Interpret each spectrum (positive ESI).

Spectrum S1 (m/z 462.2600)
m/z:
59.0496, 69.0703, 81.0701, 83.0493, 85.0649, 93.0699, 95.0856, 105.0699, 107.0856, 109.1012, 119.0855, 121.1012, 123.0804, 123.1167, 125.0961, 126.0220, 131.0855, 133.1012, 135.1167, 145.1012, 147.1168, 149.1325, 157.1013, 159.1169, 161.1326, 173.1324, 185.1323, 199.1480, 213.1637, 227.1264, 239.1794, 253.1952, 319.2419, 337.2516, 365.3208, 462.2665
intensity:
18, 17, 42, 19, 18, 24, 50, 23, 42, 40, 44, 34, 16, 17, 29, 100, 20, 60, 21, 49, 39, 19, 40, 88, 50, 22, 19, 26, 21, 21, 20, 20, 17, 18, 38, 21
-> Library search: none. Formula candidates: C20H42NNaO7P+ (95% of fragment height); C24H36N3O6+ (95% of fragment height). Fragments with one fitting formula: 173.1324 C13H17+, 161.1326 C12H17+, 159.1169 C12H15+, 157.1013 C12H13+, 149.1325 C11H17+, 147.1168 C11H15+, 145.1012 C11H13+, 135.1167 C10H15+, 133.1012 C10H13+, 131.0855 C10H11+, 123.1167 C9H15+, 121.1012 C9H13+, 119.0855 C9H11+, 109.1012 C8H13+, 107.0856 C8H11+, 105.0699 C8H9+, 95.0856 C7H11+, 93.0699 C7H9+, 81.0701 C6H9+, 69.0703 C5H9+, 59.0496 C3H7O+. RT 3.1 min.

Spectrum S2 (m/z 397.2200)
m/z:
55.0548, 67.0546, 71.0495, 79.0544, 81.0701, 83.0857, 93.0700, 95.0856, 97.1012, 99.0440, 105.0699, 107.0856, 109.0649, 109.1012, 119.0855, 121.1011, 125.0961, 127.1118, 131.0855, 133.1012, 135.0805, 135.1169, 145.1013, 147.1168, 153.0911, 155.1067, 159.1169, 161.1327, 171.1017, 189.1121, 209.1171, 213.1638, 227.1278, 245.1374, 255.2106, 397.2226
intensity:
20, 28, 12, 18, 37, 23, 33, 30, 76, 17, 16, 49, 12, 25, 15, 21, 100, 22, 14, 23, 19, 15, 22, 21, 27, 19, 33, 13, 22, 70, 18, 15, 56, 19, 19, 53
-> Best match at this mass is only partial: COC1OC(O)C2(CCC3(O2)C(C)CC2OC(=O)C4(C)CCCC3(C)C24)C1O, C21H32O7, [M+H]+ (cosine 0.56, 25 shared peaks). Formula candidates: C21H33O7+ (100% of fragment height). Fragments with one fitting formula: 161.1327 C12H17+, 159.1169 C12H15+, 147.1168 C11H15+, 145.1013 C11H13+, 135.1169 C10H15+, 133.1012 C10H13+, 131.0855 C10H11+, 121.1011 C9H13+, 119.0855 C9H11+, 109.1012 C8H13+, 107.0856 C8H11+, 105.0699 C8H9+, 97.1012 C7H13+, 95.0856 C7H11+, 93.0700 C7H9+, 83.0857 C6H11+, 81.0701 C6H9+, 79.0544 C6H7+, 67.0546 C5H7+, 55.0548 C4H7+. RT 3.1 min.

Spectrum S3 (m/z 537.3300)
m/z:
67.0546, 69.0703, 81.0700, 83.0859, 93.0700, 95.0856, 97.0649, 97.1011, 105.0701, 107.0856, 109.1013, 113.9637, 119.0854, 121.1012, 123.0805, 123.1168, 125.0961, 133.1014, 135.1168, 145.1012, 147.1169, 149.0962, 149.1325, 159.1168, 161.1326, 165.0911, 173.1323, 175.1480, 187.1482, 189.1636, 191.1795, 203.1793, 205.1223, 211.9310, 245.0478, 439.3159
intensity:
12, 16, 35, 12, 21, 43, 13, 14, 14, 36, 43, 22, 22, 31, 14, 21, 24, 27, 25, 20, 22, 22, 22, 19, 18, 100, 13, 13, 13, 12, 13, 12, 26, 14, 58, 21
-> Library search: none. No formula scored well. Fragments with one fitting formula: 173.1323 C13H17+, 161.1326 C12H17+, 159.1168 C12H15+, 149.1325 C11H17+, 147.1169 C11H15+, 145.1012 C11H13+, 135.1168 C10H15+, 133.1014 C10H13+, 123.1168 C9H15+, 121.1012 C9H13+, 119.0854 C9H11+, 109.1013 C8H13+, 107.0856 C8H11+, 105.0701 C8H9+, 97.1011 C7H13+, 95.0856 C7H11+, 93.0700 C7H9+, 83.0859 C6H11+, 81.0700 C6H9+, 69.0703 C5H9+, 67.0546 C5H7+. RT 3.1 min.

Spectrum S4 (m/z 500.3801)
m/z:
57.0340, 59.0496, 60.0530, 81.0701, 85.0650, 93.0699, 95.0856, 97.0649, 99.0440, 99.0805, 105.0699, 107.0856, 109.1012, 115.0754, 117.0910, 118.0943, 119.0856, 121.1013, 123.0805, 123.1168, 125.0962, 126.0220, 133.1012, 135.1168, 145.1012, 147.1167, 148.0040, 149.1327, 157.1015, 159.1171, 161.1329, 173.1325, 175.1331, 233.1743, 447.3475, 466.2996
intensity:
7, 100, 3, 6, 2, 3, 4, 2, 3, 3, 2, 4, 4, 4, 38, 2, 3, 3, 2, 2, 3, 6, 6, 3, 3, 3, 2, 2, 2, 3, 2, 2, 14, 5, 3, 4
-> Tentatively PPG (8), CC(O)COC(C)COC(C)COC(C)COC(C)COC(C)COC(C)COC(C)CO (C24H50O9, [M+NH4]+). Class: Organooxygen compounds. RT 3.1 min.
Structure candidates for C24H50O9 [M+NH4]+, most likely first: PPG (8), CC(O)COC(C)COC(C)COC(C)COC(C)COC(C)COC(C)COC(C)CO 69% | CC(O)COC(C)COC(C)COC(C)COCC(C)OCC(C)OCC(C)OCC(C)O 6% | none of these 25%
Peaks: 57.0340 C3H5O+ | 59.0496 C3H7O+ | 81.0701 C6H9+ | 95.0856 C7H11+ | 109.1012 C8H13+ | 115.0754 C6H11O2+ | 117.0910 C6H13O2+ | 133.1012 C10H13+ | 175.1331 C9H19O3+ | 233.1743 C12H25O4+

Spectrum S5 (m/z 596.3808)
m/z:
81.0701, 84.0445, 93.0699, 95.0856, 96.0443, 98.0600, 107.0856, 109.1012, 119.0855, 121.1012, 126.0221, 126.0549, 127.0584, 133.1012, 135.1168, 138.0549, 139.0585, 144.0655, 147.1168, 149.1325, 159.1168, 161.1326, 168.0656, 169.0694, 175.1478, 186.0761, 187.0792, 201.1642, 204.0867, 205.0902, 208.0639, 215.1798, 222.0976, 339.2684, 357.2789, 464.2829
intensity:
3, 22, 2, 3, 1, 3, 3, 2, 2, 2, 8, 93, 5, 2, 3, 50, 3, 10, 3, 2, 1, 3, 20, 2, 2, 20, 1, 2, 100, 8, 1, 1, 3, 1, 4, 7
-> [M+H]+ of C32H53NO9; a weak lead is CC(=O)NC1C(OC2CC3C4CCC(C(C)CCC(=O)O)C4(C)CCC3C3(C)CCC(O)CC23)OC(CO)C(O)C1O or something close to it. Class: Steroids and steroid derivatives. RT 3.1 min.
Structure candidates for C32H53NO9 [M+H]+, most likely first: CC(=O)NC1C(OC2CC3C4CCC(C(C)CCC(=O)O)C4(C)CCC3C3(C)CCC(O)CC23)OC(CO)C(O)C1O 11% | CC(=O)NC1C(OC2CCC3(C)C(C2)CC(O)C2C3CCC3(C)C(C(C)CCC(=O)O)CCC23)OC(CO)C(O)C1O 8% | CC(=O)NC1C(OC2CC3CC(O)CCC3(C)C3CCC4(C)C(C(C)CCC(=O)O)CCC4C23)OC(CO)C(O)C1O 5% | CC(=O)NC1C(OC2CCC3(C)C(CCC4C3CC(O)C3(C)C(C(C)CCC(=O)O)CCC43)C2)OC(CO)C(O)C1O 5% | CC(=O)NC1C(OC2CCC3(C)C(C2)C(O)CC2C4CCC(C(C)CCC(=O)O)C4(C)CCC23)OC(CO)C(O)C1O 4% | none of these 67%
Peaks: 84.0445 C4H6NO+ | 126.0549 C6H8NO2+ | 138.0549 C7H8NO2+ | 144.0655 C6H10NO3+ | 168.0656 C8H10NO3+ | 186.0761 C8H12NO4+ | 204.0867 C8H14NO5+

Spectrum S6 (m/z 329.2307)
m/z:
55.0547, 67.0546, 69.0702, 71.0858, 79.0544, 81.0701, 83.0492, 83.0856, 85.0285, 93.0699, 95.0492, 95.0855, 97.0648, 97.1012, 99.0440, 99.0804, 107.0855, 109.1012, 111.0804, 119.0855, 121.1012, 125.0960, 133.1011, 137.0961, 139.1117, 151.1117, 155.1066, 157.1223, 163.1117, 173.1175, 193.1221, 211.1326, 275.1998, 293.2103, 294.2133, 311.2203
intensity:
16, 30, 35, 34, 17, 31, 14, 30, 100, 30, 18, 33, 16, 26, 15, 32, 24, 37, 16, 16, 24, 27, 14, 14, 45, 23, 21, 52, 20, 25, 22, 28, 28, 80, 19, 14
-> Likely formula C18H32O5 ([M+H]+, ion C18H33O5+). RT 3.1 min.
Peaks: 55.0547 C4H7+ | 67.0546 C5H7+ | 69.0702 C5H9+ | 71.0858 C5H11+ | 79.0544 C6H7+ | 81.0701 C6H9+ | 83.0492 C5H7O+ | 83.0856 C6H11+ | 85.0285 C4H5O2+ | 93.0699 C7H9+ | 95.0492 C6H7O+ | 95.0855 C7H11+ | 97.0648 C6H9O+ | 97.1012 C7H13+ | 99.0440 C5H7O2+ | 99.0804 C6H11O+ | 107.0855 C8H11+ | 109.1012 C8H13+ | 111.0804 C7H11O+ | 119.0855 C9H11+ | 121.1012 C9H13+ | 125.0960 C8H13O+ | 133.1011 C10H13+ | 137.0961 C9H13O+ | 139.1117 C9H15O+ | 151.1117 C10H15O+ | 155.1066 C9H15O2+ | 157.1223 C9H17O2+ | 163.1117 C11H15O+ | 173.1175 C9H17O3+ | 211.1326 C12H19O3+ | 275.1998 C18H27O2+ (loss of 3 H2O) | 293.2103 C18H29O3+ (loss of 2 H2O) | 311.2203 C18H31O4+ (loss of H2O)

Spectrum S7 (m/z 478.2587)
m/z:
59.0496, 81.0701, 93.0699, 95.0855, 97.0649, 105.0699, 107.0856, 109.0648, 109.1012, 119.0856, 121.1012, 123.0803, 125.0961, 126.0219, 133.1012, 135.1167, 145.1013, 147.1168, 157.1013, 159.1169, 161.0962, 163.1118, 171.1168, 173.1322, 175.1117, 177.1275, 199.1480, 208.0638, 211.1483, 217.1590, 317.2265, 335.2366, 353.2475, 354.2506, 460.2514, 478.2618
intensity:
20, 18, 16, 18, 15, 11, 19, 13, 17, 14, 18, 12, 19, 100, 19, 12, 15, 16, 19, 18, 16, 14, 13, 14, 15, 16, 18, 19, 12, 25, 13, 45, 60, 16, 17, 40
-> Likely formula C26H39NO5S ([M+H]+, ion C26H40NO5S+). Class: Steroids and steroid derivatives. RT 3.1 min.
Structure candidates, most likely first: CC(CCC(=O)NCCS(=O)(=O)O)C1CCC2C3C=CC4=CC(=O)CCC4(C)C3CCC12C as [M+H]+ (in silico) 17% | CC(CCC(=O)NCCS(=O)(=O)O)C1CCC2C3C(O)CC4=CC(=O)CCC4(C)C3CCC12C as [M+H-H2O]+ 6% | none of these 77%
Peaks: 59.0496 C3H7O+ | 81.0701 C6H9+ | 93.0699 C7H9+ | 95.0855 C7H11+ | 97.0649 C6H9O+ | 105.0699 C8H9+ | 107.0856 C8H11+ | 109.0648 C7H9O+ | 109.1012 C8H13+ | 119.0856 C9H11+ | 121.1012 C9H13+ | 123.0803 C8H11O+ | 125.0961 C8H13O+ | 126.0219 C2H8NO3S+ | 133.1012 C10H13+ | 135.1167 C10H15+ | 145.1013 C11H13+ | 147.1168 C11H15+ | 157.1013 C12H13+ | 159.1169 C12H15+ | 161.0962 C11H13O+ | 163.1118 C11H15O+ | 171.1168 C13H15+ | 173.1322 C13H17+ | 175.1117 C12H15O+ | 177.1275 C12H17O+ | 199.1480 C15H19+ | 208.0638 C7H14NO4S+ | 211.1483 C16H19+ | 217.1590 C15H21O+ | 317.2265 C24H29+ | 335.2366 C24H31O+ | 353.2475 C24H33O2+ | 460.2514 C26H38NO4S+ (loss of H2O) | 478.2618 precursor

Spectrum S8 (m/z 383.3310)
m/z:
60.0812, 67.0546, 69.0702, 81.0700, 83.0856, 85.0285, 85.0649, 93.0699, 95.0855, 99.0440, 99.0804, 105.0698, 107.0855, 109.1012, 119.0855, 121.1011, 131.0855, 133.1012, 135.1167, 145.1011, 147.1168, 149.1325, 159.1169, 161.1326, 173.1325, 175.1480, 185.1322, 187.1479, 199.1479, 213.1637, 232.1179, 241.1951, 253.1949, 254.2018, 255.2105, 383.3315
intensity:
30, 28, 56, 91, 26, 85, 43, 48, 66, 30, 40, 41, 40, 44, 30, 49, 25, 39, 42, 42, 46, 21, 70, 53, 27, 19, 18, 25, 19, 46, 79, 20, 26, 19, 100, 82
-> Best ion formula, uncertain: C27H43O+. This scan alone may not settle the call. RT 3.2 min.
Structure candidates, most likely first: 7alpha,25-dihydroxycholesterol, CC(CCCC(C)(C)O)C1CCC2C3C(O)C=C4CC(O)CCC4(C)C3CCC12C as [M+H-2H2O]+ 5% | alfacalcidol, C=C1C(=CC=C2CCCC3(C)C2CCC3C(C)CCCC(C)C)CC(O)CC1O as [M+H-H2O]+ 3% | cholest-5-ene-3beta,7alpha,26-triol, CC(CO)CCCC(C)C1CCC2C3C(O)C=C4CC(O)CCC4(C)C3CCC12C as [M+H-2H2O]+ 3% | none of these 89%
Peaks: 67.0546 C5H7+ | 69.0702 C5H9+ | 81.0700 C6H9+ | 83.0856 C6H11+ | 85.0649 C5H9O+ | 93.0699 C7H9+ | 95.0855 C7H11+ | 99.0804 C6H11O+ | 105.0698 C8H9+ | 107.0855 C8H11+ | 109.1012 C8H13+ | 119.0855 C9H11+ | 121.1011 C9H13+ | 131.0855 C10H11+ | 133.1012 C10H13+ | 135.1167 C10H15+ | 145.1011 C11H13+ | 147.1168 C11H15+ | 149.1325 C11H17+ | 159.1169 C12H15+ | 161.1326 C12H17+ | 173.1325 C13H17+ | 175.1480 C13H19+ | 185.1322 C14H17+ | 187.1479 C14H19+ | 199.1479 C15H19+ | 213.1637 C16H21+ | 241.1951 C18H25+ | 253.1949 C19H25+ | 255.2105 C19H27+ | 383.3315 precursor

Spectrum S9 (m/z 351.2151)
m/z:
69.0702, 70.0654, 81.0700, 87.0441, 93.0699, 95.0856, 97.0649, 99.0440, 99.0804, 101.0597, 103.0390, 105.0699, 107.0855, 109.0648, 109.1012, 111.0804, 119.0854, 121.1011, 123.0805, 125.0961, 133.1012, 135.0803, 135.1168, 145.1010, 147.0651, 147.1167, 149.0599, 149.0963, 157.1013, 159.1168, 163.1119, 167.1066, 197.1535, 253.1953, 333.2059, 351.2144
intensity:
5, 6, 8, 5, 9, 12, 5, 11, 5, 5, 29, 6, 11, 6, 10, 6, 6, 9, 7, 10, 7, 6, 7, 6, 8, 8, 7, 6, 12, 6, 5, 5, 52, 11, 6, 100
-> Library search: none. No formula scored well. Losses from the precursor: H2O to 333.2059. Fragments with one fitting formula: 159.1168 C12H15+, 157.1013 C12H13+, 147.1167 C11H15+, 145.1010 C11H13+, 135.1168 C10H15+, 133.1012 C10H13+, 121.1011 C9H13+, 119.0854 C9H11+, 109.1012 C8H13+, 107.0855 C8H11+, 105.0699 C8H9+, 103.0390 C4H7O3+, 95.0856 C7H11+, 93.0699 C7H9+, 87.0441 C4H7O2+, 81.0700 C6H9+, 70.0654 C4H8N+, 69.0702 C5H9+. RT 3.2 min.

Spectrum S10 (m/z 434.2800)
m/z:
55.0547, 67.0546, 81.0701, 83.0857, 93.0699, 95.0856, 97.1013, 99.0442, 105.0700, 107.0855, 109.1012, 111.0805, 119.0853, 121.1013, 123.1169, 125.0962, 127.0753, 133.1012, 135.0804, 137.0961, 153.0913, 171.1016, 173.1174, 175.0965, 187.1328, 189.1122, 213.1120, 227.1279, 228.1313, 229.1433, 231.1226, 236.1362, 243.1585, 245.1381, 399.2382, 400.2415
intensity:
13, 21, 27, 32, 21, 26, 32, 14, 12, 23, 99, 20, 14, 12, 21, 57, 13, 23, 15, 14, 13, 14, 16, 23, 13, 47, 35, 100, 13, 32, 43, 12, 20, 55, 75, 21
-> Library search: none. No formula scored well. Fragments with one fitting formula: 133.1012 C10H13+, 123.1169 C9H15+, 121.1013 C9H13+, 119.0853 C9H11+, 109.1012 C8H13+, 107.0855 C8H11+, 105.0700 C8H9+, 97.1013 C7H13+, 95.0856 C7H11+, 93.0699 C7H9+, 83.0857 C6H11+, 81.0701 C6H9+, 67.0546 C5H7+, 55.0547 C4H7+. RT 3.2 min.

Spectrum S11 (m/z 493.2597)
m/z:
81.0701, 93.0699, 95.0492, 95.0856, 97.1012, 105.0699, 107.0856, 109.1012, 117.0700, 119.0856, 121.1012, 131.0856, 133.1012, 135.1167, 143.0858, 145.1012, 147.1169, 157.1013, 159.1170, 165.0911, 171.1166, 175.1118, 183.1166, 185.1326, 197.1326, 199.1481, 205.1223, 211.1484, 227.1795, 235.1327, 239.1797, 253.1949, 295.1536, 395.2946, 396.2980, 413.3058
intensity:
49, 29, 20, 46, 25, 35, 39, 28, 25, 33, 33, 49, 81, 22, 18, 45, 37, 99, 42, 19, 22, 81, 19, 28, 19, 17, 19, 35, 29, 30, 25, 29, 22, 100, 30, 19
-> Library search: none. No formula scored well. Losses from the precursor: SO3 to 413.3058. Fragments with one fitting formula: 159.1170 C12H15+, 157.1013 C12H13+, 147.1169 C11H15+, 145.1012 C11H13+, 143.0858 C11H11+, 135.1167 C10H15+, 133.1012 C10H13+, 131.0856 C10H11+, 121.1012 C9H13+, 119.0856 C9H11+, 117.0700 C9H9+, 109.1012 C8H13+, 107.0856 C8H11+, 105.0699 C8H9+, 97.1012 C7H13+, 95.0856 C7H11+, 93.0699 C7H9+, 81.0701 C6H9+. RT 3.2 min.

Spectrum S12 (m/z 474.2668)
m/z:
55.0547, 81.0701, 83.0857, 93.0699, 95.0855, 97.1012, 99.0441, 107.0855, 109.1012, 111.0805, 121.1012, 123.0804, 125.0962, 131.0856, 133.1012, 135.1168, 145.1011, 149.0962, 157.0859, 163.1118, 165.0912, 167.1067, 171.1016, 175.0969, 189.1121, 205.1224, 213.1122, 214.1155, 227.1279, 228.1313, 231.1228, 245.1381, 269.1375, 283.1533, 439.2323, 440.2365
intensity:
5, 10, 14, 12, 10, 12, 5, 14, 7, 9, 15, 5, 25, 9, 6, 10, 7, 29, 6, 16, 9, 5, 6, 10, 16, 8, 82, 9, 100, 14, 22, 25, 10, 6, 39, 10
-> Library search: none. No formula scored well. Losses from the precursor: H2O + NH3 to 439.2323. Fragments with one fitting formula: 145.1011 C11H13+, 135.1168 C10H15+, 133.1012 C10H13+, 131.0856 C10H11+, 121.1012 C9H13+, 109.1012 C8H13+, 107.0855 C8H11+, 97.1012 C7H13+, 95.0855 C7H11+, 93.0699 C7H9+, 83.0857 C6H11+, 81.0701 C6H9+, 55.0547 C4H7+. RT 3.2 min.

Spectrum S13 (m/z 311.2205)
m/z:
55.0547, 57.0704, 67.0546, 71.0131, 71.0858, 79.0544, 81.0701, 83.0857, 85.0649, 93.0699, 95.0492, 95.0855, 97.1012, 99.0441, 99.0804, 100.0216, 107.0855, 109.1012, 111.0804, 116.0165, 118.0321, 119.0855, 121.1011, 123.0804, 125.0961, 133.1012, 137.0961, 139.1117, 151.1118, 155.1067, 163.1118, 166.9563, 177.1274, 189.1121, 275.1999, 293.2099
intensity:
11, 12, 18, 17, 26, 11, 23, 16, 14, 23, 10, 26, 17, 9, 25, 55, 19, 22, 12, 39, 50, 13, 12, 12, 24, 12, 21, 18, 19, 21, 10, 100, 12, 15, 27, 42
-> Best ion formula, uncertain: C18H31O4+. RT 3.2 min.
Peaks: 55.0547 C4H7+ | 57.0704 C4H9+ | 67.0546 C5H7+ | 71.0131 C3H3O2+ | 71.0858 C5H11+ | 79.0544 C6H7+ | 81.0701 C6H9+ | 83.0857 C6H11+ | 85.0649 C5H9O+ | 93.0699 C7H9+ | 95.0492 C6H7O+ | 95.0855 C7H11+ | 97.1012 C7H13+ | 99.0441 C5H7O2+ | 99.0804 C6H11O+ | 107.0855 C8H11+ | 109.1012 C8H13+ | 111.0804 C7H11O+ | 119.0855 C9H11+ | 121.1011 C9H13+ | 123.0804 C8H11O+ | 125.0961 C8H13O+ | 133.1012 C10H13+ | 137.0961 C9H13O+ | 139.1117 C9H15O+ | 151.1118 C10H15O+ | 155.1067 C9H15O2+ | 163.1118 C11H15O+ | 177.1274 C12H17O+ | 189.1121 C9H17O4+ | 275.1999 C18H27O2+ (loss of 2 H2O) | 293.2099 C18H29O3+ (loss of H2O)

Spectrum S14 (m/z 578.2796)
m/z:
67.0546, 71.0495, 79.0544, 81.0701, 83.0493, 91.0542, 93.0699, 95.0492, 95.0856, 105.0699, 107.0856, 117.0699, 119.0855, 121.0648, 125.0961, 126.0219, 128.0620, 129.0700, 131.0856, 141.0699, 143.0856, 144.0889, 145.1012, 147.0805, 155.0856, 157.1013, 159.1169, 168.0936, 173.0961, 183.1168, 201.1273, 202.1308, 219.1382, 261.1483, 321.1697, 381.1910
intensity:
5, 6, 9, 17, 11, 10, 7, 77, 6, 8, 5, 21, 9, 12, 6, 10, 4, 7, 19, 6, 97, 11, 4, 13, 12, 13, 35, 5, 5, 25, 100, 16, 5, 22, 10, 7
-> Likely formula C26H40O13 ([M+NH4]+, ion C26H44NO13+). RT 3.2 min.
Peaks: 67.0546 C5H7+ | 71.0495 C4H7O+ | 79.0544 C6H7+ | 81.0701 C6H9+ | 83.0493 C5H7O+ | 91.0542 C7H7+ | 93.0699 C7H9+ | 95.0492 C6H7O+ | 95.0856 C7H11+ | 105.0699 C8H9+ | 107.0856 C8H11+ | 117.0699 C9H9+ | 119.0855 C9H11+ | 121.0648 C8H9O+ | 125.0961 C8H13O+ | 129.0700 C10H9+ | 131.0856 C10H11+ | 141.0699 C11H9+ | 143.0856 C11H11+ | 145.1012 C11H13+ | 147.0805 C10H11O+ | 155.0856 C12H11+ | 157.1013 C12H13+ | 159.1169 C12H15+ | 173.0961 C12H13O+ | 183.1168 C14H15+ | 201.1273 C14H17O+ | 219.1382 C14H19O2+ | 261.1483 C16H21O3+ | 321.1697 C18H25O5+ | 381.1910 C20H29O7+

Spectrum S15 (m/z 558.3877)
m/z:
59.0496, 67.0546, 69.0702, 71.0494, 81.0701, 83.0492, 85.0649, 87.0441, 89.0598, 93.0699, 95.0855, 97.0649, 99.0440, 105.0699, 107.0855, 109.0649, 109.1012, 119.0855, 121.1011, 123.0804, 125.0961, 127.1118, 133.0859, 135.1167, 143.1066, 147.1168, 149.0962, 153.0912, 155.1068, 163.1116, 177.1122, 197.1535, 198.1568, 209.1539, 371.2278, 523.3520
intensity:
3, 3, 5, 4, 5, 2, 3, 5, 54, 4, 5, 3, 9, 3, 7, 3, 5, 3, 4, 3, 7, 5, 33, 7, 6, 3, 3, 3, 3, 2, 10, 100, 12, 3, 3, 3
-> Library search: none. No formula scored well. Fragments with one fitting formula: 135.1167 C10H15+, 107.0855 C8H11+, 95.0855 C7H11+, 89.0598 C4H9O2+. RT 3.2 min.

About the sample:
Organism or sample type: Homo sapiens
Mass spectrometer: Q Exactive
Study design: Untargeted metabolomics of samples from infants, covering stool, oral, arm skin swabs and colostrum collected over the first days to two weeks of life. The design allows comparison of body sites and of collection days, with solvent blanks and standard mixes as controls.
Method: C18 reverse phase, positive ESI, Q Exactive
Material: feces
Extract: ethanol-water (9:1)
Time: day 5
Accession: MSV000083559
